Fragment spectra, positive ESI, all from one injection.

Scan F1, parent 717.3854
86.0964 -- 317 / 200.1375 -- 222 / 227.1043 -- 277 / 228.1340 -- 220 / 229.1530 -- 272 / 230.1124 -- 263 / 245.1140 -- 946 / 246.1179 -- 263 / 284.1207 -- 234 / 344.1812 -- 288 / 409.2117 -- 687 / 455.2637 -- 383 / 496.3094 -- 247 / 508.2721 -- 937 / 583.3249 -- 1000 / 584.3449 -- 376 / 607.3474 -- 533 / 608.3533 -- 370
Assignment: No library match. No formula scored well. Fragments with one fitting formula: 86.0964 C5H12N+. Possible markers: 86.0964 (leucine or isoleucine immonium). tR 276 s.

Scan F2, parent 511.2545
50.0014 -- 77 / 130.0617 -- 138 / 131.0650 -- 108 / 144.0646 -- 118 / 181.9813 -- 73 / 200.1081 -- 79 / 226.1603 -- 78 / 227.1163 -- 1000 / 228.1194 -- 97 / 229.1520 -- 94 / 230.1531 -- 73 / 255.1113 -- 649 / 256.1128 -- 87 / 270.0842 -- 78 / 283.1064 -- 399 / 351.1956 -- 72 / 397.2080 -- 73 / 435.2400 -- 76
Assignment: Likely formula C27H34N4O6 ([M+H]+, ion C27H35N4O6+). This scan alone may not settle the call. Confidence 0.89. tR 281 s.
Peaks: m/z 435.2400 C25H31N4O3+ loss of C2H4O3 | m/z 351.1956 C23H27O3+ | m/z 283.1064 C16H15N2O3+ | m/z 255.1113 C15H15N2O2+ | m/z 230.1531 C15H20NO+ | m/z 229.1520 C11H21N2O3+ | m/z 227.1163 C14H15N2O+ | m/z 144.0646 C6H10NO3+ | m/z 130.0617 C4H8N3O2+ | m/z 50.0014 C3N+

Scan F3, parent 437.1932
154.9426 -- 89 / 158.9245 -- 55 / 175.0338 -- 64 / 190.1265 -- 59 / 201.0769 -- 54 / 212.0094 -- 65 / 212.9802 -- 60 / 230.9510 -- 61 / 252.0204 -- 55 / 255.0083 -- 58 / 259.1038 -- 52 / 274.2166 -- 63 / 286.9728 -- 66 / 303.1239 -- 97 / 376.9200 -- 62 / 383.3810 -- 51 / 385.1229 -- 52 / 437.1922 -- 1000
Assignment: Composition C24H30NaO6+; not identified further. Another ion of the same compound would help confirm this. tR 366 s.

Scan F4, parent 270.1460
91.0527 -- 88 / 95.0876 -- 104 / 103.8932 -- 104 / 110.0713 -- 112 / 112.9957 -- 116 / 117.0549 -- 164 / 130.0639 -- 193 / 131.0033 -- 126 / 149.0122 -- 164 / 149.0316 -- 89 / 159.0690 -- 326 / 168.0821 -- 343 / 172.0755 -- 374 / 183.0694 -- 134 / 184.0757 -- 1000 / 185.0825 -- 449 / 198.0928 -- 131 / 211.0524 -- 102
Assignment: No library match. Tentative formulas, best first: C12H20N3O4+ 0.23. tR 374 s.

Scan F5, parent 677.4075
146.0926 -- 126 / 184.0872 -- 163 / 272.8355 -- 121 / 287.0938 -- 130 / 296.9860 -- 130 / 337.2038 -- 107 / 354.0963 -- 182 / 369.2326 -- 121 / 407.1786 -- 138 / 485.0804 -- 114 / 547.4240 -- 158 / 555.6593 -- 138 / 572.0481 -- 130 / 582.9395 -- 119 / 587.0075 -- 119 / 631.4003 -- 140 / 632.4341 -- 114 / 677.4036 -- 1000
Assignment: Best ion formula, uncertain: C34H61O13+. This scan alone may not settle the call. tR 427 s.

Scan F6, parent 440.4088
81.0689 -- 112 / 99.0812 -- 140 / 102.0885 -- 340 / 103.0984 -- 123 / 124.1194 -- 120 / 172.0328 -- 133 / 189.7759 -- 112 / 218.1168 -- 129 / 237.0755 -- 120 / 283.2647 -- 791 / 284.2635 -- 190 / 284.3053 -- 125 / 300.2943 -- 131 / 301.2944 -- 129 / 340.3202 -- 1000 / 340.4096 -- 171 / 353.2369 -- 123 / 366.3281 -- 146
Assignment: Best ion formula, uncertain: C27H54NO3+. tR 460 s.

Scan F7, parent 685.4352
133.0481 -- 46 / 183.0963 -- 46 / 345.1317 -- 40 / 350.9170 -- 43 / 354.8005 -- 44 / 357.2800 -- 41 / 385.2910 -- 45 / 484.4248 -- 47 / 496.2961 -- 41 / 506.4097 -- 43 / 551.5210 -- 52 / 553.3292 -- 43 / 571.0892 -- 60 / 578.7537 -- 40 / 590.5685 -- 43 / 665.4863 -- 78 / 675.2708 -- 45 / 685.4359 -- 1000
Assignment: Composition C42H63NaO4P+; not identified further. Another ion of the same compound would help confirm this. tR 493 s.

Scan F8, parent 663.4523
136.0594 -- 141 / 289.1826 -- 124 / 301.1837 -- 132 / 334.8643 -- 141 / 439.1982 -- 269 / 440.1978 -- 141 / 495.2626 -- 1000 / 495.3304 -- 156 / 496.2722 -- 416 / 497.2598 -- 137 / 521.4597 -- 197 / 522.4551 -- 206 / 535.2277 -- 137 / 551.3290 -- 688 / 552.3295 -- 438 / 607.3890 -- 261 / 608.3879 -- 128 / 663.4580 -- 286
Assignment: [M+H]+ of C42H63O4P; a weak lead is Tris(2,4-di-tert-butylphenyl)phosphate, CC(C)(C)c1ccc(OP(=O)(Oc2ccc(C(C)(C)C)cc2C(C)(C)C)Oc2ccc(C(C)(C)C)cc2C(C)(C)C)c(C(C)(C)C)c1 or something close to it. tR 498 s.

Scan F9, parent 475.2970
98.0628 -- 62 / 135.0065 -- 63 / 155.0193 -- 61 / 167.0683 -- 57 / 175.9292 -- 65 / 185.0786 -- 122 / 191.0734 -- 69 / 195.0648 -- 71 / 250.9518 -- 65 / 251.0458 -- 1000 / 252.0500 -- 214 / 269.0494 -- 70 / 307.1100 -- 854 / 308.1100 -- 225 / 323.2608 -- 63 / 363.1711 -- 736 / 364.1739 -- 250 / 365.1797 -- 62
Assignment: Likely formula C28H43O4P ([M+H]+, ion C28H44O4P+). This scan alone may not settle the call. Confidence 0.72. tR 506 s.
Peaks: m/z 363.1711 C20H28O4P+ | m/z 307.1100 C16H20O4P+ | m/z 251.0458 C12H12O4P+
Chance of each structure for C28H43O4P [M+H]+: CC(C)(C)CC(C)(C)c1ccc(OP(=O)(O)Oc2ccc(C(C)(C)CC(C)(C)C)cc2)cc1 0.24 | bis(4-octylphenyl) hydrogen phosphate, CCCCCCCCc1ccc(OP(=O)(O)Oc2ccc(CCCCCCCC)cc2)cc1 0.03 | bis(2,4-ditert-butylphenyl) hydrogen phosphate, CC(C)(C)c1ccc(OP(=O)(O)Oc2ccc(C(C)(C)C)cc2C(C)(C)C)c(C(C)(C)C)c1 0.03 | none of these 0.70

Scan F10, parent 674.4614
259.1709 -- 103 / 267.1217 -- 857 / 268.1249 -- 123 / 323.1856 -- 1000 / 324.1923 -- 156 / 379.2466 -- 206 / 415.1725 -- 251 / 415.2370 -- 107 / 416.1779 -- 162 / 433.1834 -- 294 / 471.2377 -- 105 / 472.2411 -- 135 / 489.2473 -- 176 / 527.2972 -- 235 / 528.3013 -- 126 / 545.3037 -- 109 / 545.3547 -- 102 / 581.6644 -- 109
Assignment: [M+NH4]+ of C39H60O8, probably CC(C)(C)c1cc(CCC(=O)OCC(CO)(CO)COC(=O)CCc2cc(C(C)(C)C)c(O)c(C(C)(C)C)c2)cc(C(C)(C)C)c1O. Confidence 0.74. tR 511 s.
Peaks: m/z 489.2473 C27H37O8+ | m/z 433.1834 C23H29O8+ | m/z 379.2466 C22H35O5+ | m/z 323.1856 C18H27O5+ | m/z 267.1217 C14H19O5+
Chance of each structure for C39H60O8 [M+NH4]+: CC(C)(C)c1cc(CCC(=O)OCC(CO)(CO)COC(=O)CCc2cc(C(C)(C)C)c(O)c(C(C)(C)C)c2)cc(C(C)(C)C)c1O 0.74 | none of these 0.26

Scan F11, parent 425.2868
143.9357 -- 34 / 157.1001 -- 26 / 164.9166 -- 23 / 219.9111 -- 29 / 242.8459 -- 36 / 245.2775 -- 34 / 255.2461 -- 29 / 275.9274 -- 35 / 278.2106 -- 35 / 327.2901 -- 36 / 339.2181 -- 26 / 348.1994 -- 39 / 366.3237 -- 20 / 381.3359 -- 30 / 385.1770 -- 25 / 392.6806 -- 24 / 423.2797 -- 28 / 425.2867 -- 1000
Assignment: Best ion formula, uncertain: C22H42NaO6+. This scan alone may not settle the call. tR 515 s.

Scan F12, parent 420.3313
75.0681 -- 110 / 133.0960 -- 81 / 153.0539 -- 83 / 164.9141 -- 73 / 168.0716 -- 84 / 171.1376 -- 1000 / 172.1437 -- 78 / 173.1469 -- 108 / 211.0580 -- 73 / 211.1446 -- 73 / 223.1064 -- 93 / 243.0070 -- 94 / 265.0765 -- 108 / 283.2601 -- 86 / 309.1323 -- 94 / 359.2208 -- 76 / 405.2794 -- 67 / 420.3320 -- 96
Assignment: [M+NH4]+ of C22H42O6; a weak lead is Triethylene glycol bis(2-ethylhexanoate), CCCCC(CC)C(=O)OCCOCCOCCOC(=O)C(CC)CCCC or something close to it. This scan alone may not settle the call. Confidence 0.52. tR 517 s.
Peaks: m/z 420.3320 C22H46NO6+ precursor | m/z 283.2601 C18H35O2+ | m/z 171.1376 C10H19O2+ | m/z 153.0539 C8H9O3+

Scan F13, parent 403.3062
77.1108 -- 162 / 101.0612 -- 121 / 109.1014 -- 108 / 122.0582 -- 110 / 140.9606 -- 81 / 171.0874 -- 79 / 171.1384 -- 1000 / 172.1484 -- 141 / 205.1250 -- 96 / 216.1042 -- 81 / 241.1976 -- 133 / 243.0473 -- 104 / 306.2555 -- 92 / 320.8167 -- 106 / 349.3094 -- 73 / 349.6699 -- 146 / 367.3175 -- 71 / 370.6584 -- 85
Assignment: [M+H]+ of C22H42O6; a weak lead is Triethylene glycol bis(2-ethylhexanoate), CCCCC(CC)C(=O)OCCOCCOCCOC(=O)C(CC)CCCC or something close to it. Confidence 0.62. tR 517 s.
Peaks: m/z 171.1384 C10H19O2+ | m/z 109.1014 C8H13+
Chance of each structure for C22H42O6 [M+H]+: Triethylene glycol bis(2-ethylhexanoate), CCCCC(CC)C(=O)OCCOCCOCCOC(=O)C(CC)CCCC 0.38 | 2-[2-[2-(2-ethylhexanoyloxy)ethoxy]ethoxy]ethyl octanoate, CCCCCCCC(=O)OCCOCCOCCOC(=O)C(CC)CCCC 0.04 | none of these 0.58

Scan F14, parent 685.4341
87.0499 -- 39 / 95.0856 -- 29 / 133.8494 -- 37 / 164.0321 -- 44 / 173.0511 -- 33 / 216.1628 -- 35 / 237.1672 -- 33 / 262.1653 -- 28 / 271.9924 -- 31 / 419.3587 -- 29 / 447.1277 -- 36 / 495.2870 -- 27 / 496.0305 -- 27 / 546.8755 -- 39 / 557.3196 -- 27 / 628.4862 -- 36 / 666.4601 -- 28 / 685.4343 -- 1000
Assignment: Composition C42H63NaO4P+; not identified further. Another ion of the same compound would help confirm this. tR 526 s.

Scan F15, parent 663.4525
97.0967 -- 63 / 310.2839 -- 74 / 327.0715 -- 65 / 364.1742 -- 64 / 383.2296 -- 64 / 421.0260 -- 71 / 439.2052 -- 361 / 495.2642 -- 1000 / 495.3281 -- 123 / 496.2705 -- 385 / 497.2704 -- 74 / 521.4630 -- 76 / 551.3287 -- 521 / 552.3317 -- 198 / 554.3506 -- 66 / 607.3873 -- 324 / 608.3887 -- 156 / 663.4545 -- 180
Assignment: Tentatively Tris(2,4-di-tert-butylphenyl)phosphate, CC(C)(C)c1ccc(OP(=O)(Oc2ccc(C(C)(C)C)cc2C(C)(C)C)Oc2ccc(C(C)(C)C)cc2C(C)(C)C)c(C(C)(C)C)c1 (C42H63O4P, [M+H]+). Class: Organic phosphoric acids and derivatives. Confidence 0.54. tR 530 s.
Peaks: m/z 663.4545 C42H64O4P+ precursor | m/z 607.3873 C38H56O4P+ loss of C4H8 | m/z 551.3287 C34H48O4P+ | m/z 495.2642 C30H40O4P+ | m/z 439.2052 C26H32O4P+
Chance of each structure for C42H63O4P [M+H]+: Tris(2,4-di-tert-butylphenyl)phosphate, CC(C)(C)c1ccc(OP(=O)(Oc2ccc(C(C)(C)C)cc2C(C)(C)C)Oc2ccc(C(C)(C)C)cc2C(C)(C)C)c(C(C)(C)C)c1 0.54 | none of these 0.46

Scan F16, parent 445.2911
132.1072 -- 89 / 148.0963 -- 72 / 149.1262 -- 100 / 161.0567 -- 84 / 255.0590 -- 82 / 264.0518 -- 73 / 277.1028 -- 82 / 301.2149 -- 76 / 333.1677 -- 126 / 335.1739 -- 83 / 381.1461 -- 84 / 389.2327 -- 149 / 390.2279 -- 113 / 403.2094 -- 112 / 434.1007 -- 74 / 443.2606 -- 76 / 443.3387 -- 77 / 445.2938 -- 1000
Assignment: Best ion formula, uncertain: C25H42NaO5+. Another ion of the same compound would help confirm this. tR 539 s.

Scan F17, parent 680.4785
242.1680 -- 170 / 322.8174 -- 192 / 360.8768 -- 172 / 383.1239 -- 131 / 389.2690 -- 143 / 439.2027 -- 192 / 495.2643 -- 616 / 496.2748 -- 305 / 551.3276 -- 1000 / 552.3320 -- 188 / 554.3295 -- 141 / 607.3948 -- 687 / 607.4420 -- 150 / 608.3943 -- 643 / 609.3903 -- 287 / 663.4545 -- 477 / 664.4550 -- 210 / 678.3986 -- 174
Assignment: Best ion formula, uncertain: C42H67NO4P+. Confidence 0.58. tR 543 s.
Peaks: m/z 663.4545 C42H64O4P+ loss of NH3 | m/z 551.3276 C34H48O4P+ | m/z 495.2643 C30H40O4P+ | m/z 439.2027 C26H32O4P+

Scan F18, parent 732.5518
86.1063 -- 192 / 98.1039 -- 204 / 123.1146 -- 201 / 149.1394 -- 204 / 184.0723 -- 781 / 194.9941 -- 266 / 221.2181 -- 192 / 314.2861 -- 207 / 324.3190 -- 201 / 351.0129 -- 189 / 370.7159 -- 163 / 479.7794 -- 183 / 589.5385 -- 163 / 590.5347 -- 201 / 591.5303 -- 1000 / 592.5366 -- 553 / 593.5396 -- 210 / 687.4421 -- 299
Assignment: Composition C40H79NO8P+; not identified further. tR 549 s.

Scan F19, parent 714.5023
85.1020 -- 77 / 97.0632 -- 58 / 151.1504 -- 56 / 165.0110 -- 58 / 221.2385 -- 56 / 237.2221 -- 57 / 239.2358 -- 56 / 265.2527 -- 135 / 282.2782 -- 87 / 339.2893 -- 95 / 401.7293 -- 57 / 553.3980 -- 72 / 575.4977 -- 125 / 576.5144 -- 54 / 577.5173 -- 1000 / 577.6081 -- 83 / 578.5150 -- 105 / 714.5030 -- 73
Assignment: Tentatively the lipid PA 36:4 (C39H69O8P, [M+NH4]+). This scan alone may not settle the call. Confidence 0.65. tR 552 s.
Peaks: m/z 714.5030 C39H73NO8P+ precursor | m/z 578.5150 C36H68NO4+ | m/z 577.5173 C37H69O4+ | m/z 553.3980 C32H58O5P+ | m/z 339.2893 C21H39O3+ | m/z 282.2782 C18H36NO+ | m/z 265.2527 C18H33O+ | m/z 239.2358 C16H31O+ | m/z 237.2221 C16H29O+ | m/z 97.0632 C6H9O+ | m/z 85.1020 C6H13+

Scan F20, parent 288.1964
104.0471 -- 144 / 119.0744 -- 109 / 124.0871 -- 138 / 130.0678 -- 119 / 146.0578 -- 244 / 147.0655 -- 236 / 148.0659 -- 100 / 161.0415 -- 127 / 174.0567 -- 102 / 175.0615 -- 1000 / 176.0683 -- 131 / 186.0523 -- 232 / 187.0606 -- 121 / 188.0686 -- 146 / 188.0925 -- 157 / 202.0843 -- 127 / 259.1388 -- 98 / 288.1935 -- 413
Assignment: Composition C18H26NO2+; not identified further. tR 576 s.

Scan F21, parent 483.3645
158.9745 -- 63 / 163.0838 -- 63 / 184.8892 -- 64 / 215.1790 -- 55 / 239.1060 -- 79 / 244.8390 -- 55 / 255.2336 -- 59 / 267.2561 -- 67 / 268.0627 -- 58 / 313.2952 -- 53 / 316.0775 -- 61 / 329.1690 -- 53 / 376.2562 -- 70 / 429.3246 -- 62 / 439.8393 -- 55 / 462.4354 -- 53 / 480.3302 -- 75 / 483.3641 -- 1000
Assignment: Best ion formula, uncertain: C26H52NaO6+. Another ion of the same compound would help confirm this. tR 579 s.

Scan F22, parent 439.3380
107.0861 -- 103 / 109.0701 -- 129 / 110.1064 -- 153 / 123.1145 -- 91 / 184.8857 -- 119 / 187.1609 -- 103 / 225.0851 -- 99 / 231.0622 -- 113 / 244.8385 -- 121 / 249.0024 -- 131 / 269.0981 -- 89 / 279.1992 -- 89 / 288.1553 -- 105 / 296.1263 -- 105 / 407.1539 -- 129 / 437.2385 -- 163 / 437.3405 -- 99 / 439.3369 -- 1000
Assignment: Best ion formula, uncertain: C24H48NaO5+. Another ion of the same compound would help confirm this. tR 581 s.

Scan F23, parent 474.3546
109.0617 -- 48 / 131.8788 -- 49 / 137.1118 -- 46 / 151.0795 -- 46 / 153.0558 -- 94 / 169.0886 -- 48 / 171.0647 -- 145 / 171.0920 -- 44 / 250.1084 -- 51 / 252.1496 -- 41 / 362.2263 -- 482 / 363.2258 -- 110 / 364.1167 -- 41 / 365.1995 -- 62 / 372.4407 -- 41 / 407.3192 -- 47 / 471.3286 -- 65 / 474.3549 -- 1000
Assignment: Best ion formula, uncertain: C29H48NO4+. This scan alone may not settle the call. tR 586 s.

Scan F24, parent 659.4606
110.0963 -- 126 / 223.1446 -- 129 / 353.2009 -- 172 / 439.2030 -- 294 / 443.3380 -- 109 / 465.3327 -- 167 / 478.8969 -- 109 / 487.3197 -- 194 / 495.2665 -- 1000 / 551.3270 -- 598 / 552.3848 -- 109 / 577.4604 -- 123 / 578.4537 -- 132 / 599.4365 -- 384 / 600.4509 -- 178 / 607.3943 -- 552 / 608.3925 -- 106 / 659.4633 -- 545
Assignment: Composition C36H64N2NaO7+; not identified further. This scan alone may not settle the call. Some main peaks are unassigned, so the spectrum may be mixed. tR 588 s.

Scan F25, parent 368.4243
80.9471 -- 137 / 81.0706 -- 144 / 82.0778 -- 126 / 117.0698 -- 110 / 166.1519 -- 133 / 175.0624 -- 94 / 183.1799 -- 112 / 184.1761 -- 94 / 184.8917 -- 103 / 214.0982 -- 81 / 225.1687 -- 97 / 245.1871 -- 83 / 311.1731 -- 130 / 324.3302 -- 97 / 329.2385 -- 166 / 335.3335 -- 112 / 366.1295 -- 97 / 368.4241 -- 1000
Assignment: Best ion formula, uncertain: C25H54N+. This scan alone may not settle the call. tR 599 s.

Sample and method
Study organism: Homo sapiens
Instrument: maXis
Preparation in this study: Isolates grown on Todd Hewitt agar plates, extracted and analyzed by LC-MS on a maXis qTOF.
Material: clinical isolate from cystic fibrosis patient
Medium: Todd Hewitt agar
Dataset: CF Strains Todd Hewitt Agar
Tags: Cystic fibrosis, bacterial isolates
MassIVE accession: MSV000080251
